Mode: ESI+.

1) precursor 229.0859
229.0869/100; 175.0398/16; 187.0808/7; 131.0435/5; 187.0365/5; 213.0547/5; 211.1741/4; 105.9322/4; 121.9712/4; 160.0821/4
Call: The ion is C14H13O3+. Eluted at 681 s.

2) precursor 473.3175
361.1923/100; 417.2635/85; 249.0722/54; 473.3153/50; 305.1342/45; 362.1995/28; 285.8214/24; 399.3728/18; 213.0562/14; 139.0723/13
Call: The ion is C29H46O3P+. A better scan would help confirm this. Eluted at 691 s.

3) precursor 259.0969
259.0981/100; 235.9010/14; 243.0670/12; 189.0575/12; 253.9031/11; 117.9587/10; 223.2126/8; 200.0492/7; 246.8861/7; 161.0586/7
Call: Ion formula probably C15H15O4+. Eluted at 690 s.

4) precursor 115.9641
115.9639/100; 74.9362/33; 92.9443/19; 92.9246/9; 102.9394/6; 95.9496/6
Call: Reads as inorganic or metal-containing ion. Eluted at 737 s.

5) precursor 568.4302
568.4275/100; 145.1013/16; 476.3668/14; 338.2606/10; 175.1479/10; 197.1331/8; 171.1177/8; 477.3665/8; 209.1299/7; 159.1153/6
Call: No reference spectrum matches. No formula scored well. Precursor loses C3H9NO2 to 477.3665. By mass alone: 171.1177 C13H15+, 145.1013 C11H13+. Eluted at 683 s.

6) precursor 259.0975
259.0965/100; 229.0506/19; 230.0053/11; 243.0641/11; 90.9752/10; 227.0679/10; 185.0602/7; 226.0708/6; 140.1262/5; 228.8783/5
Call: The ion is C15H15O4+. A better scan would help confirm this. Eluted at 743 s.

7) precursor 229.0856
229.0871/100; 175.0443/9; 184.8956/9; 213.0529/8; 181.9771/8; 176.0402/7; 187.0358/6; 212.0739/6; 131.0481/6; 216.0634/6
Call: The ion is C14H13O3+. A better scan would help confirm this. Eluted at 739 s.

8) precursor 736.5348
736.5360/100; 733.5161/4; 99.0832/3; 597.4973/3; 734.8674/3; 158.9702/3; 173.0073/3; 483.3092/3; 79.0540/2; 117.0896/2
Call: Ion formula probably C40H75NNaO9+. A better scan would help confirm this. Eluted at 706 s.

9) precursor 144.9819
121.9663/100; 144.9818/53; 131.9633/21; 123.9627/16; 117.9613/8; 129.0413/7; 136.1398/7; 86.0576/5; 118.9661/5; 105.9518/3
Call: Reads as inorganic or metal-containing ion. Eluted at 701 s.

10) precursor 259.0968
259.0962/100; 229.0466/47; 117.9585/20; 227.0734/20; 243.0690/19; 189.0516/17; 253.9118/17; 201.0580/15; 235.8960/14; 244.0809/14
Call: Ion formula probably C15H15O4+. Some main peaks are unassigned, so the spectrum may be mixed. Eluted at 721 s.

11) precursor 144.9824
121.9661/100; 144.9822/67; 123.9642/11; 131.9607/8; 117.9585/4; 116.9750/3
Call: Reads as inorganic or metal-containing ion. Eluted at 735 s.

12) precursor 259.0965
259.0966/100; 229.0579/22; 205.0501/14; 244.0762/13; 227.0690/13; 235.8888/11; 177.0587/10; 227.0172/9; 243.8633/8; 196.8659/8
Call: Ion formula probably C15H15O4+. Eluted at 702 s.

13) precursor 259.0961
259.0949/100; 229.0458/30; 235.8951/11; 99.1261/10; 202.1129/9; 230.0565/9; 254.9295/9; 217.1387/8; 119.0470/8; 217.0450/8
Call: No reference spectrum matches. No formula scored well. Eluted at 724 s.

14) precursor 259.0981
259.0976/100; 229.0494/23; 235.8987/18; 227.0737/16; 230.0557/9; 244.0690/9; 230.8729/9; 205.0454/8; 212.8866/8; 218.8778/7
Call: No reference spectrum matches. No formula scored well. Eluted at 748 s.

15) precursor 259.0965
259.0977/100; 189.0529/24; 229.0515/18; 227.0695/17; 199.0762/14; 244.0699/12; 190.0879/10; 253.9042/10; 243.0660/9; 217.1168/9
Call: C15H15O4+; most likely C15H14O4 as [M+H]+. No structure assigned. Eluted at 739 s.

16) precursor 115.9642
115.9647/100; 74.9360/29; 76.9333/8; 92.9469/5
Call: Reads as inorganic or metal-containing ion. A better scan would help confirm this. Eluted at 704 s.

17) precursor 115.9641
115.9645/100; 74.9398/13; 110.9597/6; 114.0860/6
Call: Reads as inorganic or metal-containing ion. A better scan would help confirm this. Eluted at 723 s.

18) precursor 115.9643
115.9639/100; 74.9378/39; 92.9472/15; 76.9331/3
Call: Reads as inorganic or metal-containing ion. A better scan would help confirm this. Eluted at 744 s.

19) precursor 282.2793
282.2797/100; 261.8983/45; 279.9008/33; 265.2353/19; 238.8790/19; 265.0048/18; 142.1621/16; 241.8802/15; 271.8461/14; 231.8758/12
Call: Ion formula probably C18H36NO+. Some main peaks are unassigned, so the spectrum may be mixed. Eluted at 748 s.

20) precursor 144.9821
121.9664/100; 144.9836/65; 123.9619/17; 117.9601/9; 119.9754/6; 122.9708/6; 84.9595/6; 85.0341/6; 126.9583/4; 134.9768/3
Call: Reads as inorganic or metal-containing ion. Eluted at 699 s.

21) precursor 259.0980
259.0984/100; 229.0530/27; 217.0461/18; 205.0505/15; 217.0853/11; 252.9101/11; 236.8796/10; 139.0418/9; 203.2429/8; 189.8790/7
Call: The ion is C15H15O4+. A better scan would help confirm this. Eluted at 742 s.

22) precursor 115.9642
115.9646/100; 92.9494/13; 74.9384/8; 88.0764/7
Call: Reads as inorganic or metal-containing ion. A better scan would help confirm this. Eluted at 686 s.

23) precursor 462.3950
462.3941/100 (C29H52NO3+ precursor); 444.3853/83 (C29H50NO2+ (loss of H2O)); 445.3773/19; 180.1035/14; 154.0838/13; 417.3737/13 (C28H49O2+ (loss of CH3NO)); 139.0752/10 (C8H11O2+); 416.3851/10; 164.0710/7 (C9H10NO2+); 446.3699/7
Call: Ion formula probably C29H52NO3+. A better scan would help confirm this. Eluted at 687 s.

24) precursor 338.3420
338.3426/100 (C22H44NO+ precursor); 321.3149/10 (C22H41O+ (loss of NH3)); 97.1022/8 (C7H13+); 83.0846/5; 170.1549/5 (C10H20NO+); 303.3050/4 (C22H39+ (loss of H2O + NH3)); 114.0894/4; 111.1169/4 (C8H15+); 97.0649/4 (C6H9O+); 128.1068/4 (C7H14NO+)
Call: A weak lead: FA 22:1 amide, C22H43NO, [M+H]+. A better scan would help confirm this. Eluted at 682 s.

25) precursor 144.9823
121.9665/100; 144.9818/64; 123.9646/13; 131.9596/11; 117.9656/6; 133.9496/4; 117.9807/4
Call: Reads as inorganic or metal-containing ion. Eluted at 733 s.

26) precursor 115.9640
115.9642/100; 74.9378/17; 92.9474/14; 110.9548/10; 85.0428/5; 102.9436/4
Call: Reads as inorganic or metal-containing ion. Eluted at 722 s.

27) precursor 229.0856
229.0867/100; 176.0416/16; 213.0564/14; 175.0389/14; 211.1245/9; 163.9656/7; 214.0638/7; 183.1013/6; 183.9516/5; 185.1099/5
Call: The ion is C14H13O3+. A better scan would help confirm this. Eluted at 741 s.

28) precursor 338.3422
338.3425/100 (C22H44NO+ precursor); 321.3156/14 (C22H41O+ (loss of NH3)); 303.3045/4 (C22H39+ (loss of H2O + NH3)); 83.0854/3 (C6H11+); 97.1011/3 (C7H13+); 121.1006/3 (C9H13+); 322.3184/2; 114.0897/2; 135.1162/2 (C10H15+); 109.1012/2 (C8H13+)
Call: A weak lead: FA 22:1 amide, C22H43NO, [M+H]+. Eluted at 684 s.

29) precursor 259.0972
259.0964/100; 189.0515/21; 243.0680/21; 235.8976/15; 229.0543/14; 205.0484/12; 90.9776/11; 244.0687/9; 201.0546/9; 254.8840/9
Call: Ion formula probably C15H15O4+. Eluted at 738 s.

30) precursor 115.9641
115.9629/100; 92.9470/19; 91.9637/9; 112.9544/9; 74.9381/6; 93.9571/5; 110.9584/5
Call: Reads as inorganic or metal-containing ion. Eluted at 687 s.

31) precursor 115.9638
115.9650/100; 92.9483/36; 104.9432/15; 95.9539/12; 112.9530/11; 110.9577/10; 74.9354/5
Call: Reads as inorganic or metal-containing ion. A better scan would help confirm this. Eluted at 750 s.

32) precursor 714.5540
696.5443/100 (C40H74NO8+ (loss of H2O)); 262.2528/83 (C18H32N+); 534.4870/67; 697.5471/35; 535.4956/26; 516.4786/17 (C34H62NO2+); 280.2618/10; 263.2543/8; 250.2540/8 (C17H32N+); 517.4843/6
Call: C40H76NO9+; most likely C40H75NO9 as [M+H]+. No structure assigned. Eluted at 703 s.

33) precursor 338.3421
338.3419/100 (C22H44NO+ precursor); 321.3163/12 (C22H41O+ (loss of NH3)); 303.3052/4 (C22H39+ (loss of H2O + NH3)); 322.3178/4; 97.1021/3 (C7H13+); 135.1172/3 (C10H15+); 114.0927/3; 128.1076/2 (C7H14NO+); 83.0856/2 (C6H11+); 109.1019/2 (C8H13+)
Call: A weak lead: FA 22:1 amide, C22H43NO, [M+H]+. Eluted at 683 s.

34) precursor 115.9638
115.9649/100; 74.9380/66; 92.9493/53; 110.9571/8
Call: Reads as inorganic or metal-containing ion. Eluted at 739 s.

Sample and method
Organism or sample type: Citrus sinensis
Mass spectrometer: maXis 4G
Preparation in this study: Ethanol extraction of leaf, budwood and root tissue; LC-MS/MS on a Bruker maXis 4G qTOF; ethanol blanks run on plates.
Run details: disease rating: 2.5; extract: ethanol; genotype: rootstock Swingle; material: Leaf; setting: orchard grove; strain: Valencia scion
Dataset: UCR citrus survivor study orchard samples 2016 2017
